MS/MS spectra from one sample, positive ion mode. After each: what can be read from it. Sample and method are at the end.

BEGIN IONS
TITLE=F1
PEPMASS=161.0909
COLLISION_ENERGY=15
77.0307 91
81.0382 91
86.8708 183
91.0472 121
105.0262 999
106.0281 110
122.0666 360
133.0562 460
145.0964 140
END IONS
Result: Tentative composition C6H13N2O3+. This scan alone may not settle the call. Some main peaks are unassigned, so the spectrum may be mixed. Retention 702 s.

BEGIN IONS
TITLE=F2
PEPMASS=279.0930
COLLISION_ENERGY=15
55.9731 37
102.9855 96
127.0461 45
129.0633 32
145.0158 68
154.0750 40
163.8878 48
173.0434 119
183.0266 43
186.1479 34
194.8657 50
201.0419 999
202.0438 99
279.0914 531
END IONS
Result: Tentative composition C18H16OP+. Some main peaks are unassigned, so the spectrum may be mixed. Retention 330 s.

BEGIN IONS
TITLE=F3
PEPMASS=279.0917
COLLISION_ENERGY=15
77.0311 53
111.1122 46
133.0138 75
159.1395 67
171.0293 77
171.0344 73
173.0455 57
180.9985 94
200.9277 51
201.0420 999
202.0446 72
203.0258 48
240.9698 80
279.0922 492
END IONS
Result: The ion is C18H16OP+. Some main peaks are unassigned, so the spectrum may be mixed. Retention 373 s.

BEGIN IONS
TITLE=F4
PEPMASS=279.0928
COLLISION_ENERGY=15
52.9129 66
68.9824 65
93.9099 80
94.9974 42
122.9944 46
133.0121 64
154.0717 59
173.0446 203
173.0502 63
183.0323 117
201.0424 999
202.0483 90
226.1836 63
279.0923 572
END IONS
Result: The ion is C18H16OP+. This scan alone may not settle the call. Some main peaks are unassigned, so the spectrum may be mixed. Retention 295 s.

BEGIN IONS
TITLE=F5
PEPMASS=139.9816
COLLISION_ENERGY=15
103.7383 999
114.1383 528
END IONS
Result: Likely inorganic or metal-containing ion. This scan alone may not settle the call. Retention 696 s.

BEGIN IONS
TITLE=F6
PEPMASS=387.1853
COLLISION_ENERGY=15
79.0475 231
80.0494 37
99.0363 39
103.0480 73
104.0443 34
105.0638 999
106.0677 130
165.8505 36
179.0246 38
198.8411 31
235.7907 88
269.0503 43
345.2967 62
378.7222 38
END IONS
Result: No confident match or formula. Retention 608 s.

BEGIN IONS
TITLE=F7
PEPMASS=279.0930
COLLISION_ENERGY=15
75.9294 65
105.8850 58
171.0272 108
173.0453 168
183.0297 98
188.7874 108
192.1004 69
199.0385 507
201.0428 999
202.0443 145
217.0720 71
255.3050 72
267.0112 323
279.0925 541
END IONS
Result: The ion is C18H16OP+. Some main peaks are unassigned, so the spectrum may be mixed. Retention 548 s.

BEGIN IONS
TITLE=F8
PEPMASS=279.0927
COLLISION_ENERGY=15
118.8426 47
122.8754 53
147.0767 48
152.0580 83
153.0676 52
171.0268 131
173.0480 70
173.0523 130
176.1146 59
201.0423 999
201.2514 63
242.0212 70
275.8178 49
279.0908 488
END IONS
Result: The ion is C18H16OP+. Some main peaks are unassigned, so the spectrum may be mixed. Retention 650 s.

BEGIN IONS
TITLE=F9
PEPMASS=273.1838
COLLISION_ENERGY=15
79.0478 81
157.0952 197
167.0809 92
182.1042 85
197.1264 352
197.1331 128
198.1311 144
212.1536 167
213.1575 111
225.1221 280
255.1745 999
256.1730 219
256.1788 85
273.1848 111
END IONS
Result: [M+H]+ of C18H24O2; probably Galaxolidone, CC1COC(=O)c2cc3c(cc21)C(C)(C)C(C)C3(C)C or a near isomer. Retention 733 s.

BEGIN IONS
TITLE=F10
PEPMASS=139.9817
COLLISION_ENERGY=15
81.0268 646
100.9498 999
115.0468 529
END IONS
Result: Likely inorganic or metal-containing ion. This scan alone may not settle the call. Retention 647 s.

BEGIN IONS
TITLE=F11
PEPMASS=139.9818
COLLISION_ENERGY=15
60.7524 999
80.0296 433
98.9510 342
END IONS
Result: Likely inorganic or metal-containing ion. This scan alone may not settle the call. Retention 640 s.

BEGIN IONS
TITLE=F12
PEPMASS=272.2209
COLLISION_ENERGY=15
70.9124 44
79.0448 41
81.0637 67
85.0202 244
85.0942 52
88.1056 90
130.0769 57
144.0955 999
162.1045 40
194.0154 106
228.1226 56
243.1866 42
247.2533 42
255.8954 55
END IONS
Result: Likely multiply charged ion. Another ion of the same compound would help confirm this. Retention 597 s.

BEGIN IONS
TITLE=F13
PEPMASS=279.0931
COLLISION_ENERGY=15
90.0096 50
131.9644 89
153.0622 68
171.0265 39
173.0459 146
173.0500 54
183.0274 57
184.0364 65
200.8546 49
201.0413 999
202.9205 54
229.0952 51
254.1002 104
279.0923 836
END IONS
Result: The ion is C18H16OP+. Some main peaks are unassigned, so the spectrum may be mixed. Retention 257 s.

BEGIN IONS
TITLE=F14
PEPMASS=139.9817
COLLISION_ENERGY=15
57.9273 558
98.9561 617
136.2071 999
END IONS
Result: Likely inorganic or metal-containing ion. This scan alone may not settle the call. Retention 647 s.

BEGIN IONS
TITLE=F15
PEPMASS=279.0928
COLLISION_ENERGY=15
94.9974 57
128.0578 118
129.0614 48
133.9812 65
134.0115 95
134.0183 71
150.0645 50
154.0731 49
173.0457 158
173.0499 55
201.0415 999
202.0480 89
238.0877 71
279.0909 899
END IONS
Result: The ion is C18H16OP+. Some main peaks are unassigned, so the spectrum may be mixed. Retention 217 s.

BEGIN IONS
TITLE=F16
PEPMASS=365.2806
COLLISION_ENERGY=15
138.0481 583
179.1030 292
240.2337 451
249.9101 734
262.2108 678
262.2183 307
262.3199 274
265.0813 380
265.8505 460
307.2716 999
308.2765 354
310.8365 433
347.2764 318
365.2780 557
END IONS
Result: The ion is C19H38N2NaO3+. Another ion of the same compound would help confirm this. Some main peaks are unassigned, so the spectrum may be mixed. Retention 589 s.

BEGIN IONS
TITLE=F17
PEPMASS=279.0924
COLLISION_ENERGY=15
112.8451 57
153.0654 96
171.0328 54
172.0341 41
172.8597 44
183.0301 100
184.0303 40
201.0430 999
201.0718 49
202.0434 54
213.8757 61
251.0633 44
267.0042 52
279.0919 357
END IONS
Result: The ion is C18H16OP+. Some main peaks are unassigned, so the spectrum may be mixed. Retention 586 s.

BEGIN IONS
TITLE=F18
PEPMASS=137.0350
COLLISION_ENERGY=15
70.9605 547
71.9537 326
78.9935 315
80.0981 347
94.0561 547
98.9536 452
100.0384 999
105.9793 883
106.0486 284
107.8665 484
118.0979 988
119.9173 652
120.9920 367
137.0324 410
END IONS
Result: Not annotated. Retention 536 s.

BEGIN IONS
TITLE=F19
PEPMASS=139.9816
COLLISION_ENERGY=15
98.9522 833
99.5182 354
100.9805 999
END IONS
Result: Likely inorganic or metal-containing ion. This scan alone may not settle the call. Retention 697 s.

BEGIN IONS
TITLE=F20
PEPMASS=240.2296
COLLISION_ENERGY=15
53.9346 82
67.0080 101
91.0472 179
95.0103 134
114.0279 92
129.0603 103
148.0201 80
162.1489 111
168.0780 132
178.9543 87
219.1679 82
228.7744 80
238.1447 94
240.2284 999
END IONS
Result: The ion is C15H30NO+. Possibly formed in the source. Retention 591 s.

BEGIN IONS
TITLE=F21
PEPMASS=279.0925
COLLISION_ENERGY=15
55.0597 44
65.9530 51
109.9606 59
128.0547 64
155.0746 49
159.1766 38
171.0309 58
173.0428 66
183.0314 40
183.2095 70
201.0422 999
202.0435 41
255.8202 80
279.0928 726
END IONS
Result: The ion is C18H16OP+. Some main peaks are unassigned, so the spectrum may be mixed. Retention 452 s.

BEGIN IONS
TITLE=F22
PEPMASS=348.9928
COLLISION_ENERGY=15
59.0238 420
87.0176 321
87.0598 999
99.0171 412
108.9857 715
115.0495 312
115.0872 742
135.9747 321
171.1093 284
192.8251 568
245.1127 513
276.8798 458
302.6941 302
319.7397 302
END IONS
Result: Unknown. Retention 625 s.

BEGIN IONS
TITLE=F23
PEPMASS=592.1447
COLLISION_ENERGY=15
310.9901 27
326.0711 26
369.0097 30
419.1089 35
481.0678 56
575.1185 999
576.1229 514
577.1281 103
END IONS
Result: Tentative formulas, best first: C23H30NO17+ (score 0.31, explains 94%); C25H26N3O14+ (score 0.13, explains 94%); C27H30NO12S+ (score 0.09, explains 94%). Losses from the precursor: NH3 to 575.1185. Retention 742 s.

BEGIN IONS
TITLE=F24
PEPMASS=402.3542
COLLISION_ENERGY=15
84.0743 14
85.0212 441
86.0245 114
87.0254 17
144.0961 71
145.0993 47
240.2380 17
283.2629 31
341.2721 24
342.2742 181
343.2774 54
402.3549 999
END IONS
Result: The ion is C23H48NO4+. This scan alone may not settle the call. Retention 674 s.

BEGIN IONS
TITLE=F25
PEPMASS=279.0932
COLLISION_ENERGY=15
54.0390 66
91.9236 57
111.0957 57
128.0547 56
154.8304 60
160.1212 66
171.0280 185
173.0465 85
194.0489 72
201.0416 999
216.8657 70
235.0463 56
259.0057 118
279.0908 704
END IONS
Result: The ion is C18H16OP+. Some main peaks are unassigned, so the spectrum may be mixed. Retention 510 s.

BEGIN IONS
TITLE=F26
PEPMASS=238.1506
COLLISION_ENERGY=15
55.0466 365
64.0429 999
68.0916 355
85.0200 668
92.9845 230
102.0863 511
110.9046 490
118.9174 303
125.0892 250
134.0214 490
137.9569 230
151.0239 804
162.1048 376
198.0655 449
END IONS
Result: Likely multiply charged ion. Another ion of the same compound would help confirm this. Retention 356 s.

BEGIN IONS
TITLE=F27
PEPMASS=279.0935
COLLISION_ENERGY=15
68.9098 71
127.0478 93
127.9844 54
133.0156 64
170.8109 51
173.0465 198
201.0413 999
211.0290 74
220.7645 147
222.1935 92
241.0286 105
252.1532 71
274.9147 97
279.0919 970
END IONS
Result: Tentative composition C18H16OP+. Some main peaks are unassigned, so the spectrum may be mixed. Retention 480 s.

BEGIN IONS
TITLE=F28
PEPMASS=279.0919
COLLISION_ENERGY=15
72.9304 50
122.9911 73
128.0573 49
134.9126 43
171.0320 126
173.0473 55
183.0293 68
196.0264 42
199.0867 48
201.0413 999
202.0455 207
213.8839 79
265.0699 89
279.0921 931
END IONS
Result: Tentatively Triphenylphosphine oxide, O=P(c1ccccc1)(c1ccccc1)c1ccccc1 (C18H15OP, [M+H]+). Some main peaks are unassigned, so the spectrum may be mixed. Retention 684 s.

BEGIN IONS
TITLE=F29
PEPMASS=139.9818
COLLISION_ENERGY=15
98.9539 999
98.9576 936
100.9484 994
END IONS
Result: Likely inorganic or metal-containing ion. This scan alone may not settle the call. Retention 640 s.

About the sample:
Acquired on: Waters SYNAPT G2-S
